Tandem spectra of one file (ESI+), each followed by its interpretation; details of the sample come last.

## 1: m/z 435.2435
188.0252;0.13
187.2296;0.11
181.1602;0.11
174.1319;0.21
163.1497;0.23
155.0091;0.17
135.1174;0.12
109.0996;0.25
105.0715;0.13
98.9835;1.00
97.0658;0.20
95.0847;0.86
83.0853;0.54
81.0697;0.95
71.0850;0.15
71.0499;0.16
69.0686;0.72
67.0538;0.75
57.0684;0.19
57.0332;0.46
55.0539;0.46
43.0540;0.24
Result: Fragments with one fitting formula: 95.0847 C7H11+, 83.0853 C6H11+, 81.0697 C6H9+, 71.0499 C4H7O+, 67.0538 C5H7+, 57.0332 C3H5O+, 55.0539 C4H7+, 43.0540 C3H7+. Elutes at 443 s.

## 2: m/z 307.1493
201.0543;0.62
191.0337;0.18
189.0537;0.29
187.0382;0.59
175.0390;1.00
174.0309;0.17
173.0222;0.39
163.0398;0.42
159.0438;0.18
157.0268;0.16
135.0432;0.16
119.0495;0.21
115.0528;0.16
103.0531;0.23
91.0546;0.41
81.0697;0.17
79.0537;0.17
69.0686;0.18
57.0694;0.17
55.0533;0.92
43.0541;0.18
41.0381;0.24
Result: Fragments with one fitting formula: 91.0546 C7H7+, 81.0697 C6H9+, 79.0537 C6H7+, 57.0694 C4H9+, 55.0533 C4H7+, 43.0541 C3H7+, 41.0381 C3H5+. Possible markers: 91.0546 (benzyl or tropylium). Elutes at 444 s.

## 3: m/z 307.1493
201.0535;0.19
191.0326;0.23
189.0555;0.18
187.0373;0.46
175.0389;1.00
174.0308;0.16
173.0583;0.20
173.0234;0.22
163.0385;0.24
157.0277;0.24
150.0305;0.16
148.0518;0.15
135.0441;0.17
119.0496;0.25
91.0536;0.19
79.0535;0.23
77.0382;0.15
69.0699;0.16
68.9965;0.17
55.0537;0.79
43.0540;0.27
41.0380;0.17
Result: Fragments with one fitting formula: 91.0536 C7H7+, 79.0535 C6H7+, 77.0382 C6H5+, 69.0699 C5H9+, 55.0537 C4H7+, 43.0540 C3H7+, 41.0380 C3H5+. Possible markers: 91.0536 (benzyl or tropylium). Elutes at 445 s.

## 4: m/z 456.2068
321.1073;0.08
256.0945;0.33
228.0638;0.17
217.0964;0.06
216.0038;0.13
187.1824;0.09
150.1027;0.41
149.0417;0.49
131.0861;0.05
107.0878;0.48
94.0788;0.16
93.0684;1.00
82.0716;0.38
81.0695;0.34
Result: Fragments with one fitting formula: 131.0861 C10H11+, 81.0695 C6H9+. Elutes at 445 s.

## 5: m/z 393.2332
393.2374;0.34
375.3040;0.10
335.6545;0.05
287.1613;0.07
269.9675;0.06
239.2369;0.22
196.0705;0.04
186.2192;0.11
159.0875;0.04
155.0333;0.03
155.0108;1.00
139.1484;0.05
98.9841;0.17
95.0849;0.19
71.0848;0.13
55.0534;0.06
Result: Fragments with one fitting formula: 139.1484 C10H19+, 95.0849 C7H11+, 71.0848 C5H11+, 55.0534 C4H7+. Elutes at 446 s.

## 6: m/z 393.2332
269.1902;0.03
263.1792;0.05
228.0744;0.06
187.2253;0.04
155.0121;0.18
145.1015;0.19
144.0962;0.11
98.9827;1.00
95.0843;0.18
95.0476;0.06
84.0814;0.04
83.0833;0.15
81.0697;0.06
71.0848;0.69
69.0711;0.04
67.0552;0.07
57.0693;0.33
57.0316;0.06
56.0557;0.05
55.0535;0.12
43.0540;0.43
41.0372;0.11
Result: Fragments with one fitting formula: 145.1015 C11H13+, 81.0697 C6H9+, 71.0848 C5H11+, 67.0552 C5H7+, 57.0693 C4H9+, 55.0535 C4H7+, 43.0540 C3H7+. Elutes at 446 s.

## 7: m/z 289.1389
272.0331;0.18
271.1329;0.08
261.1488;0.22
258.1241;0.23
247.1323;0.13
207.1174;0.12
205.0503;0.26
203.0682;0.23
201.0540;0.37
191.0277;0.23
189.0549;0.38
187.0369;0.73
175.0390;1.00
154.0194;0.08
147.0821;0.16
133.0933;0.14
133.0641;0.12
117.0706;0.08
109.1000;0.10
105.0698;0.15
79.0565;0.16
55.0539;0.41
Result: Fragments with one fitting formula: 117.0706 C9H9+, 105.0698 C8H9+, 55.0539 C4H7+. Elutes at 446 s.

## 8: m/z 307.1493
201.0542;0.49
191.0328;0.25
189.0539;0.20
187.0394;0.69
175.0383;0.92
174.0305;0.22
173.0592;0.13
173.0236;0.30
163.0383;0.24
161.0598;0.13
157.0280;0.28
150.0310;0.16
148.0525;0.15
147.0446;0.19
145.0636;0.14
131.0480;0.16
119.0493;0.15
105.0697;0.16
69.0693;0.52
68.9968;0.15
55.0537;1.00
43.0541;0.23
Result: Fragments with one fitting formula: 105.0697 C8H9+, 69.0693 C5H9+, 55.0537 C4H7+, 43.0541 C3H7+. Elutes at 447 s.

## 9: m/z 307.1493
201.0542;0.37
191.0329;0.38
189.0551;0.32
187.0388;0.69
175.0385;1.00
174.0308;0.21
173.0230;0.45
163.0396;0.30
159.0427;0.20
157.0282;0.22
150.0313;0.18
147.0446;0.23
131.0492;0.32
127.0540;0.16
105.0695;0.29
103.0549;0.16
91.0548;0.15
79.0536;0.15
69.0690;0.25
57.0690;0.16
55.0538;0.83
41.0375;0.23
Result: Tentative composition C15H24NaO5+. This spectrum alone may not be enough to confirm it. Elutes at 448 s.

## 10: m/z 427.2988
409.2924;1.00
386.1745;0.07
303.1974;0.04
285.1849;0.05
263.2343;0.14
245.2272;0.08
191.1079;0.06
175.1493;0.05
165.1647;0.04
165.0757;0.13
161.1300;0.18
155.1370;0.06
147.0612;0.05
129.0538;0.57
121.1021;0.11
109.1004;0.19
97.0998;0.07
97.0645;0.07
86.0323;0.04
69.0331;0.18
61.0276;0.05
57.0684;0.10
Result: Fragments with one fitting formula: 109.1004 C8H13+, 61.0276 C2H5O2+. Elutes at 449 s.

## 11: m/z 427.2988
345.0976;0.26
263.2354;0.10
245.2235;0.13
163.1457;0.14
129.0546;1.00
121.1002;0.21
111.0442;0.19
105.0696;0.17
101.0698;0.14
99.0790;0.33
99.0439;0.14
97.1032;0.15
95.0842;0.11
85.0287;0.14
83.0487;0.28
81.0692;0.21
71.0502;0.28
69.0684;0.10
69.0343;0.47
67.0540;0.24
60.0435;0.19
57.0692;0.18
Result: Fragments with one fitting formula: 111.0442 C6H7O2+, 105.0696 C8H9+, 101.0698 C4H9N2O+, 81.0692 C6H9+, 69.0343 C4H5O+, 67.0540 C5H7+, 60.0435 C2H6NO+, 57.0692 C4H9+. Elutes at 449 s.

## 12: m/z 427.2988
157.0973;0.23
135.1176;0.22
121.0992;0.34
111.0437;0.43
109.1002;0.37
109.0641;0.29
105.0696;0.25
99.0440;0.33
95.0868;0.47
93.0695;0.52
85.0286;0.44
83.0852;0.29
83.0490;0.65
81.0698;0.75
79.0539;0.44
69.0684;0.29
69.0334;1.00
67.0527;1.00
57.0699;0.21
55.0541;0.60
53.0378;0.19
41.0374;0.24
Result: Fragments with one fitting formula: 135.1176 C10H15+, 105.0696 C8H9+, 93.0695 C7H9+, 85.0286 C4H5O2+, 83.0852 C6H11+, 81.0698 C6H9+, 79.0539 C6H7+, 55.0541 C4H7+. Elutes at 449 s.

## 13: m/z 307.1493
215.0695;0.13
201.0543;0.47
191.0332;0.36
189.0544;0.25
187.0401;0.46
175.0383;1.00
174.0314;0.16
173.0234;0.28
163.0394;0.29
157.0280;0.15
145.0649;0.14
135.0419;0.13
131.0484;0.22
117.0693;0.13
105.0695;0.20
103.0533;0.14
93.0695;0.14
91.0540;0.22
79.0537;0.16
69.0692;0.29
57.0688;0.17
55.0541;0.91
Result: Fragments with one fitting formula: 117.0693 C9H9+, 105.0695 C8H9+, 93.0695 C7H9+, 91.0540 C7H7+, 79.0537 C6H7+, 69.0692 C5H9+, 57.0688 C4H9+, 55.0541 C4H7+. Possible markers: 91.0540 (benzyl or tropylium). Elutes at 449 s.

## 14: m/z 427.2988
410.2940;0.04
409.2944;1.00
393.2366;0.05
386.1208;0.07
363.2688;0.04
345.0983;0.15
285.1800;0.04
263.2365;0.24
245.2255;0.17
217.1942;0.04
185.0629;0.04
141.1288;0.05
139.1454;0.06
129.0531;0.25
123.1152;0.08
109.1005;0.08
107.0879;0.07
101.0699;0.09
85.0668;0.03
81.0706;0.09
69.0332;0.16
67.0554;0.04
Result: Fragments with one fitting formula: 109.1005 C8H13+, 101.0699 C4H9N2O+, 81.0706 C6H9+. Elutes at 450 s.

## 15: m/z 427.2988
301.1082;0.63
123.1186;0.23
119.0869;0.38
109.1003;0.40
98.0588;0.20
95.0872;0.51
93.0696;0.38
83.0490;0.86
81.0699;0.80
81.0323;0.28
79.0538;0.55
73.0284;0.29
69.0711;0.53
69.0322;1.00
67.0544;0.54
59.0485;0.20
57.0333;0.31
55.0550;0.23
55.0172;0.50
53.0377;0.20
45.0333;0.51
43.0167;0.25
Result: Fragments with one fitting formula: 109.1003 C8H13+, 93.0696 C7H9+, 81.0699 C6H9+, 79.0538 C6H7+, 67.0544 C5H7+, 57.0333 C3H5O+, 55.0172 C3H3O+, 45.0333 C2H5O+. Elutes at 450 s.

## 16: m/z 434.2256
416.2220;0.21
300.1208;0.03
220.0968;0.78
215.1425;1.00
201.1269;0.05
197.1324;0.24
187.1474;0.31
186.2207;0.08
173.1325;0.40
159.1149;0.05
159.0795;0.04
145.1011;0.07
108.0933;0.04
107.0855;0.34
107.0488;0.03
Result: Fragments with one fitting formula: 173.1325 C13H17+, 145.1011 C11H13+, 107.0855 C8H11+. Elutes at 452 s.

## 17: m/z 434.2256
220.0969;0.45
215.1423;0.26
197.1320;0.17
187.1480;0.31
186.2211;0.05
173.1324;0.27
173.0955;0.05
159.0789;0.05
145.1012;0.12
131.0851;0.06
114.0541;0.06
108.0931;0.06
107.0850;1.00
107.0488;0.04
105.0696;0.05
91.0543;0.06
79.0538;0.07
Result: Fragments with one fitting formula: 173.1324 C13H17+, 145.1012 C11H13+, 131.0851 C10H11+, 114.0541 C5H8NO2+, 107.0850 C8H11+, 91.0543 C7H7+, 79.0538 C6H7+. Elutes at 452 s.

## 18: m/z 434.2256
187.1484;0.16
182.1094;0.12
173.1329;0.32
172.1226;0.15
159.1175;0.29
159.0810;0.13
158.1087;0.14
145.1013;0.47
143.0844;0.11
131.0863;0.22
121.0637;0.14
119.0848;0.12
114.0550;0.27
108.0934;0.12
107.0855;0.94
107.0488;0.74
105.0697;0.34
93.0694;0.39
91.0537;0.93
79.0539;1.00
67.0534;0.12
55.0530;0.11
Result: Fragments with one fitting formula: 173.1329 C13H17+, 159.1175 C12H15+, 145.1013 C11H13+, 107.0855 C8H11+, 105.0697 C8H9+, 93.0694 C7H9+, 91.0537 C7H7+, 79.0539 C6H7+. Possible markers: 91.0537 (benzyl or tropylium). Elutes at 452 s.

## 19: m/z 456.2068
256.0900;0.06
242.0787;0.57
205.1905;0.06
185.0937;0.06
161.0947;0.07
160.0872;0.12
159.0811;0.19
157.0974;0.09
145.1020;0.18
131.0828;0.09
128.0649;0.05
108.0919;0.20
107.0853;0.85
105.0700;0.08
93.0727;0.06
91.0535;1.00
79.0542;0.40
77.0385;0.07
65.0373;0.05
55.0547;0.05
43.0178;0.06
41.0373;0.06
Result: Fragments with one fitting formula: 145.1020 C11H13+, 107.0853 C8H11+, 105.0700 C8H9+, 91.0535 C7H7+, 79.0542 C6H7+, 77.0385 C6H5+, 55.0547 C4H7+, 43.0178 C2H3O+. Possible markers: 91.0535 (benzyl or tropylium). Elutes at 452 s.

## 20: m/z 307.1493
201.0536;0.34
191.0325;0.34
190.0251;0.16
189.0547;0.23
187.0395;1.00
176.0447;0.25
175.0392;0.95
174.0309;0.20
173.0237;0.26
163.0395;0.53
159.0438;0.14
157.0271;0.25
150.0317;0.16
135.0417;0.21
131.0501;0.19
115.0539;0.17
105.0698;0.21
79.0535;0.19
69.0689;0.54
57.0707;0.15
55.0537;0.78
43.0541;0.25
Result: Fragments with one fitting formula: 115.0539 C9H7+, 105.0698 C8H9+, 79.0535 C6H7+, 69.0689 C5H9+, 57.0707 C4H9+, 55.0537 C4H7+, 43.0541 C3H7+. Elutes at 452 s.

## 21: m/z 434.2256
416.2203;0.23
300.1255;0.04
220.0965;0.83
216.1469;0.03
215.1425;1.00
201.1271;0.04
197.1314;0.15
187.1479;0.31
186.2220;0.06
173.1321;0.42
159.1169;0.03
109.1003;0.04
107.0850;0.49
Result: Fragments with one fitting formula: 173.1321 C13H17+, 107.0850 C8H11+. Elutes at 453 s.

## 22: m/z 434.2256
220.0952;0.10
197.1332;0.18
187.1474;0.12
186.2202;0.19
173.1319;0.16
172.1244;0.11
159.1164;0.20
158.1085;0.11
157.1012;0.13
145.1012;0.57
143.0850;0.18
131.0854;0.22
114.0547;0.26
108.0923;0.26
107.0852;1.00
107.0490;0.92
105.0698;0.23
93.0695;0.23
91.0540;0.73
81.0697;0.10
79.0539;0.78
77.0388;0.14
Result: Fragments with one fitting formula: 145.1012 C11H13+, 131.0854 C10H11+, 114.0547 C5H8NO2+, 107.0852 C8H11+, 105.0698 C8H9+, 93.0695 C7H9+, 91.0540 C7H7+, 79.0539 C6H7+. Possible markers: 91.0540 (benzyl or tropylium). Elutes at 453 s.

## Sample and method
Organism: Penicillium atrosanguineum
Mass spectrometer: 6545 Q-TOF LC/MS
Preparation in this study: Fungal culture extracts analysed by LC-MS on an Agilent 6545 Q-TOF.
Study: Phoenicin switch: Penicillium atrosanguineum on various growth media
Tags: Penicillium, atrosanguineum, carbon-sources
